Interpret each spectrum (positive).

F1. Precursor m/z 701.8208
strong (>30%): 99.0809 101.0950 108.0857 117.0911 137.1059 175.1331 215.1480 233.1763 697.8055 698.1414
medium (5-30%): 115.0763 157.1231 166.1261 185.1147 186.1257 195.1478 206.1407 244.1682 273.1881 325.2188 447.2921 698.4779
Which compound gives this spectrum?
Low-mass fragments fit 117.0911 C6H13O2+, 99.0809 C6H11O+. Formula: undetermined. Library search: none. Retention time: 9.6 min.

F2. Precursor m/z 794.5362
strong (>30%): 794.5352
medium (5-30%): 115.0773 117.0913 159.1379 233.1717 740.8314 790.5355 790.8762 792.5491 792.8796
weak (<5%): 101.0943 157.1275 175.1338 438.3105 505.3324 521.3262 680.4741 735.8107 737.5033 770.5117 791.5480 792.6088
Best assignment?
Low-mass fragments fit 159.1379 C9H19O2+, 117.0913 C6H13O2+. Formula: undetermined. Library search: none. Retention time: 9.6 min.

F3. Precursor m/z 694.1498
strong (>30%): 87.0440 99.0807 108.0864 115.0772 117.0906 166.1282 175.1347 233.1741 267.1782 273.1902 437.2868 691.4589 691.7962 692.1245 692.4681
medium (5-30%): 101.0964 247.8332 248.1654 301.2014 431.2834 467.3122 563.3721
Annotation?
Low-mass fragments fit 117.0906 C6H13O2+, 101.0964 C6H13O+, 99.0807 C6H11O+, 87.0440 C4H7O2+. Formula: undetermined. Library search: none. Retention time: 9.6 min.
